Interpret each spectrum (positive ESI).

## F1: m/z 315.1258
105.035 (38, C7H5O+), 149.062 (100, C9H9O2+ (loss of C9H10O3)), 150.065 (10)
Interpretation: [M+H]+ of C18H18O5; probably Diethylene glycol dibenzoate, O=C(OCCOCCOC(=O)c1ccccc1)c1ccccc1 or a near isomer. Retention time: 9.4 min.
Chance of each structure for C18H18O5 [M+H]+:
45% Diethylene glycol dibenzoate, O=C(OCCOCCOC(=O)c1ccccc1)c1ccccc1
55% other

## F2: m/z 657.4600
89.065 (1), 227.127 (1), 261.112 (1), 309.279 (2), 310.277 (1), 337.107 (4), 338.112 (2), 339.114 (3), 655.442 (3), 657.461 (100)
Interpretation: Ion formula C34H66NaO10+; adduct and structure open. This ion alone may not settle the call. Retention time: 8.5 min.

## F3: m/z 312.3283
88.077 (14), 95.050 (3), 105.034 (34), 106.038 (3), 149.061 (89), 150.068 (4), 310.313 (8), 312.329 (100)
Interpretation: Ion formula C20H42NO+; adduct and structure open. This scan alone may not settle the call. Retention time: 8.9 min.

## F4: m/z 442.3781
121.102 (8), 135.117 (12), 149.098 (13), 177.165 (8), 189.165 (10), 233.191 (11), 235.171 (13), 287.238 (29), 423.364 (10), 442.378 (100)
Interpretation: Tentative composition C30H49O2+. The selected precursor is its M+1 isotope peak. Retention time: 8.9 min.

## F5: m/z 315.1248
105.034 (37, C7H5O+), 149.061 (100, C9H9O2+ (loss of C9H10O3)), 150.064 (10)
Interpretation: [M+H]+ of C18H18O5; probably Diethylene glycol dibenzoate, O=C(OCCOCCOC(=O)c1ccccc1)c1ccccc1 or a near isomer. Retention time: 8.7 min.
Chance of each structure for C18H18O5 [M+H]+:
45% Diethylene glycol dibenzoate, O=C(OCCOCCOC(=O)c1ccccc1)c1ccccc1
55% other

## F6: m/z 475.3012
147.117 (7, C11H15+), 251.049 (91), 252.053 (12), 307.113 (97, C16H20O4P+ (loss of C12H24)), 308.116 (18), 363.176 (100, C20H28O4P+ (loss of C8H16)), 364.182 (19), 419.239 (8, C24H36O4P+ (loss of C4H8)), 472.338 (5), 472.372 (7)
Interpretation: C28H44O4P+; most likely C28H43O4P as [M+H]+. No structure assigned. Likely class: Organic phosphoric acids and derivatives. Retention time: 8.2 min.
Chance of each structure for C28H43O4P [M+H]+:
30% bis(2,4-ditert-butylphenyl) hydrogen phosphate, CC(C)(C)c1ccc(OP(=O)(O)Oc2ccc(C(C)(C)C)cc2C(C)(C)C)c(C(C)(C)C)c1
7% bis(2,6-ditert-butylphenyl) hydrogen phosphate, CC(C)(C)c1cccc(C(C)(C)C)c1OP(=O)(O)Oc1c(C(C)(C)C)cccc1C(C)(C)C
4% CC(C)(C)CC(C)(C)c1ccc(OP(=O)(O)Oc2ccc(C(C)(C)CC(C)(C)C)cc2)cc1
3% bis(3,5-ditert-butylphenyl) hydrogen phosphate, CC(C)(C)c1cc(OP(=O)(O)Oc2cc(C(C)(C)C)cc(C(C)(C)C)c2)cc(C(C)(C)C)c1
56% other

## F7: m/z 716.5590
85.103 (12, C6H13+), 89.061 (31, C4H9O2+), 133.088 (100), 177.115 (50), 197.229 (13), 221.140 (11, C10H21O5+), 285.283 (21), 699.532 (17, C36H75O12+ (loss of NH3)), 713.491 (12), 716.560 (45, C36H78NO12+ precursor)
Interpretation: Tentative composition C36H78NO12+. Retention time: 8.0 min.

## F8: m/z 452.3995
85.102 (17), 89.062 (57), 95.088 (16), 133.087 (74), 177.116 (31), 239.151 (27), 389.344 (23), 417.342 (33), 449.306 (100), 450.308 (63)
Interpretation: Tentative composition C24H54NO6+. This scan alone may not settle the call. Much of the strong signal is not assigned to this ion. Retention time: 8.1 min.

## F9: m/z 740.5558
133.087 (9, C6H13O3+), 177.115 (5), 184.073 (6), 309.228 (3), 309.282 (100, C20H37O2+), 310.285 (17), 337.106 (7), 737.474 (4), 738.484 (6), 740.562 (6, C38H78NO12+ precursor)
Interpretation: C38H78NO12+; most likely C38H74O12 as [M+NH4]+. No structure assigned. This scan alone may not settle the call. Retention time: 8.5 min.
Chance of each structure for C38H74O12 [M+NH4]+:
18% CCCCCCCCC=CCCCCCCCC(=O)OCCOCCOCCOCCOCCOCCOCCOCCOCCOCCO (in silico)
82% other

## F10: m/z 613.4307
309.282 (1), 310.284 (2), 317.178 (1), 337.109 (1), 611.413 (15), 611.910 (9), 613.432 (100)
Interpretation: Tentative composition C32H62NaO9+. This ion alone may not settle the call. Retention time: 8.5 min.

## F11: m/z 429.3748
81.071 (7, C6H9+), 95.086 (10, C7H11+), 147.118 (7, C11H15+), 157.102 (9, C12H13+), 159.119 (10, C12H15+), 175.113 (20, C12H15O+), 393.355 (11, C29H45+ (loss of 2 H2O)), 411.365 (27, C29H47O+ (loss of H2O)), 412.370 (8), 429.374 (100, C29H49O2+ precursor)
Interpretation: [M+H]+ of C29H48O2; a weak lead is CCC(CCC(C)C1CCC2C3C(=O)C=C4CC(O)CCC4(C)C3CCC12C)C(C)C or something close to it. Likely class: Steroids and steroid derivatives. Retention time: 9.4 min.
Chance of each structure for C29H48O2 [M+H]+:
24% CCC(CCC(C)C1CCC2C3C(=O)C=C4CC(O)CCC4(C)C3CCC12C)C(C)C
10% 6alpha-hydroxystigmast-4-en-3-one, CCC(CCC(C)C1CCC2C3CC(O)C4=CC(=O)CCC4(C)C3CCC12C)C(C)C
5% CCC(CCC(C)C1CCC2C3C(C=O)=C4CC(O)CCC4(C)C3CCC12C)C(C)C
61% other

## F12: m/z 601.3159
179.070 (11), 259.036 (12), 315.100 (31), 316.102 (4), 471.180 (8, C20H33NaO9P+ (loss of C8H18O)), 499.247 (10), 501.262 (5), 527.241 (14, C24H41NaO9P+ (loss of C4H10O)), 545.253 (15, C24H43NaO10P+ (loss of C4H8)), 601.316 (100, C28H51NaO10P+ precursor)
Interpretation: C28H51NaO10P+; most likely C28H51O10P as [M+Na]+. No structure assigned. This scan alone may not settle the call. Retention time: 8.2 min.

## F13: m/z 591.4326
411.367 (100, C29H47O+ (loss of C6H12O6)), 412.371 (30), 413.374 (4), 429.377 (3), 589.434 (27)
Interpretation: C35H59O7+; most likely C35H58O7 as [M+H]+. No structure assigned. This scan alone may not settle the call. Retention time: 8.0 min.
Chance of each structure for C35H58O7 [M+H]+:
34% CCC(CCC(C)C1CCC2C3C(=O)C=C4CC(OC5OC(CO)C(O)C(O)C5O)CCC4(C)C3CCC12C)C(C)C
66% other

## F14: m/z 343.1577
105.035 (82, C7H5O+), 106.038 (8), 163.077 (100, C10H11O2+ (loss of C10H12O3)), 164.081 (11)
Interpretation: Tentatively Di(propylene glycol) dibenzoate, CC(COCC(C)OC(=O)c1ccccc1)OC(=O)c1ccccc1 (C20H22O5, [M+H]+). Likely class: Benzene and substituted derivatives. Retention time: 8.3 min.
Chance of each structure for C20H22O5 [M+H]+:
61% Di(propylene glycol) dibenzoate, CC(COCC(C)OC(=O)c1ccccc1)OC(=O)c1ccccc1
11% 2-(2-benzoyloxypropoxy)propyl benzoate, CC(COC(=O)c1ccccc1)OCC(C)OC(=O)c1ccccc1
10% 3-(3-benzoyloxypropoxy)propyl benzoate, O=C(OCCCOCCCOC(=O)c1ccccc1)c1ccccc1
9% 2-(1-benzoyloxypropan-2-yloxy)propyl benzoate, CC(COC(=O)c1ccccc1)OC(C)COC(=O)c1ccccc1
9% other

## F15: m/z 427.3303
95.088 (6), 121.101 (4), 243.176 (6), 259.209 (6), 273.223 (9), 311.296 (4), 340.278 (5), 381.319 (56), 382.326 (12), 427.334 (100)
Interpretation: Tentative formulas, best first: C27H43N2O2+ (score 0.10, explains 76%). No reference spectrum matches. Retention time: 8.0 min.

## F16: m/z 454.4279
138.128 (55, C9H16N+), 166.124 (31, C10H16NO+), 184.134 (86, C10H18NO2+), 268.300 (18, C18H38N+ (loss of C10H18O3)), 270.317 (100, C18H40N+ (loss of C10H16O3)), 271.320 (18), 408.422 (34, C27H54NO+ (loss of CH2O2)), 409.428 (12), 436.418 (29, C28H54NO2+ (loss of H2O)), 452.523 (20)
Interpretation: [M+H]+ of C28H55NO3; a weak lead is 10-(octadecylamino)-10-oxodecanoic acid, CCCCCCCCCCCCCCCCCCNC(=O)CCCCCCCCC(=O)O or something close to it. Likely class: Fatty Acyls. This scan alone may not settle the call. Retention time: 9.2 min.
Chance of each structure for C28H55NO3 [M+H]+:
62% 10-(octadecylamino)-10-oxodecanoic acid, CCCCCCCCCCCCCCCCCCNC(=O)CCCCCCCCC(=O)O
38% other

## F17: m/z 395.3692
95.087 (25, C7H11+), 109.101 (18, C8H13+), 131.086 (21, C10H11+), 133.102 (44, C10H13+), 145.102 (100, C11H13+), 147.118 (45, C11H15+), 157.102 (19, C12H13+), 159.118 (73, C12H15+), 173.134 (24, C13H17+), 395.368 (71, C29H47+ precursor)
Interpretation: C29H47+; most likely C29H50O2 as [M+H-2H2O]+. No structure assigned. Likely class: Steroids and steroid derivatives. Retention time: 9.3 min.

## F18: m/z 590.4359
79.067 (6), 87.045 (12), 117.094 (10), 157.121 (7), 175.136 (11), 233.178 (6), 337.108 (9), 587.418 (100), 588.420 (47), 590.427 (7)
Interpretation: Low-mass fragments fit 87.045 C4H7O2+. Formula: undetermined. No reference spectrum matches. Retention time: 8.4 min.

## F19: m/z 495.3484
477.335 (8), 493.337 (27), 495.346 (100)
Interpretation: Tentative composition C30H48NaO4+. This scan alone may not settle the call. Retention time: 8.8 min.

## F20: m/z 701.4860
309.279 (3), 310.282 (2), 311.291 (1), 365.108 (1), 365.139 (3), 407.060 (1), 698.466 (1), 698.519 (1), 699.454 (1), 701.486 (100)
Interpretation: Tentative composition C36H70NaO11+. This scan alone may not settle the call. Retention time: 8.5 min.

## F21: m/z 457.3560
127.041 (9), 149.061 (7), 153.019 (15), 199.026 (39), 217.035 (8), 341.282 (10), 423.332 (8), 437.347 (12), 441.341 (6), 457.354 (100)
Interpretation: Neutral losses: HF to 437.347. Formula: undetermined. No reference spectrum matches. Retention time: 8.2 min.

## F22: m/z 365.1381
95.085 (8, C7H11+), 105.035 (6, C7H5O+), 105.070 (10, C8H9+), 133.102 (16, C10H13+), 145.103 (23, C11H13+), 147.118 (15, C11H15+), 157.103 (7, C12H13+), 159.120 (20), 243.101 (8, C15H15O3+ (loss of C7H6O2)), 365.138 (100, C22H21O5+ precursor)
Interpretation: Tentative composition C22H21O5+. Retention time: 8.8 min.

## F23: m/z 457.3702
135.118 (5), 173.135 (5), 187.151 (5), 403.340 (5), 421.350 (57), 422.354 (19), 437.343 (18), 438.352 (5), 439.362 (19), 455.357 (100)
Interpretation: Neutral losses: H2O to 439.362, 2 H2O to 421.350. Tentative formulas, best first: C30H49O3+ (score 0.73, explains 83%); C27H53O3S+ (score 0.27, explains 97%). If C30H49O3+: main product ions: 439.362 C30H47O2+, 421.350 C30H45O+, 403.340 C30H43+, 135.118 C10H15+. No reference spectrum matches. Retention time: 8.1 min.

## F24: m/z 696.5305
133.090 (5), 177.112 (4), 309.281 (100, C20H37O2+), 310.285 (35), 337.113 (5, C13H21O10+), 353.305 (4), 679.499 (5, C36H71O11+ (loss of NH3)), 693.393 (3), 693.466 (3), 696.531 (4, C36H74NO11+ precursor)
Interpretation: [M+NH4]+ of C36H70O11; a weak lead is CCCCCCCCC=CCCCCCCCC(=O)OCCOCCOCCOCCOCCOCCOCCOCCOCCO or something close to it. Retention time: 8.5 min.
Chance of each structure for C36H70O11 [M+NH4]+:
55% CCCCCCCCC=CCCCCCCCC(=O)OCCOCCOCCOCCOCCOCCOCCOCCOCCO
45% other

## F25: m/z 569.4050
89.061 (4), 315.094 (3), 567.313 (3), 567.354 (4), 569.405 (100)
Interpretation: Ion formula C30H58NaO8+; adduct and structure open. This ion alone may not settle the call. Retention time: 8.6 min.

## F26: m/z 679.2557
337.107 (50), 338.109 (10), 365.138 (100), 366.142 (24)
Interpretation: Tentative formulas, best first: C33H43O15+ (score 0.19, explains 100%); C40H39O10+ (score 0.11, explains 100%); C28H43N2O17+ (score 0.10, explains 100%). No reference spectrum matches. Retention time: 8.7 min.

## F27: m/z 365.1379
105.035 (3, C7H5O+), 243.100 (11), 365.138 (100, C20H22NaO5+ precursor)
Interpretation: Tentative composition C20H22NaO5+. Retention time: 9.3 min.
Chance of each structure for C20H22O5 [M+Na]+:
29% Di(propylene glycol) dibenzoate, CC(COCC(C)OC(=O)c1ccccc1)OC(=O)c1ccccc1
9% 2-(2-benzoyloxypropoxy)propyl benzoate, CC(COC(=O)c1ccccc1)OCC(C)OC(=O)c1ccccc1
6% 3-(3-benzoyloxypropoxy)propyl benzoate, O=C(OCCCOCCCOC(=O)c1ccccc1)c1ccccc1
5% [2-(benzoyloxymethyl)-2-(hydroxymethyl)butyl] benzoate, CCC(CO)(COC(=O)c1ccccc1)COC(=O)c1ccccc1
51% other

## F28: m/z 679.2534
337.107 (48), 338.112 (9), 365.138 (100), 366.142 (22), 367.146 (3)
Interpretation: Tentative formulas, best first: C40H39O10+ (score 0.33, explains 94%). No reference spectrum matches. Retention time: 9.0 min.

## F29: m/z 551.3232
337.103 (5), 421.185 (3, C26H26FO4+ (loss of C7H18N2)), 449.255 (9, C31H33N2O+ (loss of C2H11FO3)), 451.274 (3), 477.251 (6, C29H34FN2O3+ (loss of C4H10O)), 495.259 (4), 519.318 (4, C32H43N2O4+ (loss of CHF)), 549.306 (5), 549.378 (8), 551.323 (100, C33H44FN2O4+ precursor)
Interpretation: Tentative composition C33H44FN2O4+. This scan alone may not settle the call. Retention time: 8.5 min.
Chance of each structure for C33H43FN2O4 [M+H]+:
27% Cc1nc2c(cc(C3CCC(C)(C)CC3)n2C)c(-c2cc(F)c3c(c2C)CCCO3)c1C(OC(C)(C)C)C(=O)O
73% other

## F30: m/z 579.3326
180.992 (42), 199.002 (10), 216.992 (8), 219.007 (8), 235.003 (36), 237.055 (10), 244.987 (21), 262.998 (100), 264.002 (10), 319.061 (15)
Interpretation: Tentative composition C28H52O10P+. This scan alone may not settle the call. Retention time: 8.2 min.

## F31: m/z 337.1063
83.086 (66, C6H11+), 95.086 (40, C7H11+), 97.102 (59, C7H13+), 109.102 (37, C8H13+), 111.081 (35, C7H11O+), 114.092 (38), 121.102 (48, C9H13+), 135.117 (57, C10H15+), 149.133 (37), 337.105 (100, C18H18NaO5+ precursor)
Interpretation: Tentative composition C18H18NaO5+. This scan alone may not settle the call. Retention time: 9.2 min.

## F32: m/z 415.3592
135.119 (12), 137.133 (10, C10H17+), 145.101 (8, C11H13+), 147.117 (10, C11H15+), 149.135 (9), 159.118 (13, C12H15+), 379.339 (11, C28H43+ (loss of 2 H2O)), 397.355 (23), 413.291 (9), 415.359 (100, C28H47O2+ precursor)
Interpretation: Tentative composition C28H47O2+. Retention time: 9.2 min.
Chance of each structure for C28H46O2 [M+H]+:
8% CC(C)C(C)C=CC(C)C1CCC2C3CC(=O)C4CCC(O)CC4(C)C3CCC12C
7% CCC(CCCC1CCC2C3CC=C4CC(O)CCC4(C)C3CCC12C)C1(C)CO1
6% 24-methylene-cholest-5-en-3beta,23R-diol, C=C(C(C)C)C(O)CC(C)C1CCC2C3CC=C4CC(O)CCC4(C)C3CCC12C
5% CC(C)=C(C)CCC(C)C1C(O)CC2C3CC=C4CC(O)CCC4(C)C3CCC21C
74% other

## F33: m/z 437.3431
95.087 (1, C7H11+), 121.103 (1, C9H13+), 137.133 (1, C10H17+), 149.098 (1, C10H13O+), 173.133 (1, C13H17+), 189.165 (1, C14H21+), 287.240 (3, C20H31O+ (loss of C10H14O)), 419.333 (3, C30H43O+ (loss of H2O)), 423.365 (2), 437.343 (100, C30H45O2+ precursor)
Interpretation: Tentative composition C30H45O2+. Retention time: 8.9 min.

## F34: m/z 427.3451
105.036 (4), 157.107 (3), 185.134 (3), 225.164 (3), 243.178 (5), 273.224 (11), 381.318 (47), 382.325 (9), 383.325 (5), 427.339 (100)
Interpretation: Neutral losses: CH3NO to 382.325. Formula: undetermined. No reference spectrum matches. Retention time: 8.0 min.

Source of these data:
Sample origin: Homo sapiens
Instrument: maXis
Preparation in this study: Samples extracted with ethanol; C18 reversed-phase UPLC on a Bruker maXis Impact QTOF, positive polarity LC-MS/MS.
Method: C18 RP-UPLC maXis Impact positive mode
Material: oral cavity swab
Clinical group: healthy late preterm infant
Accession: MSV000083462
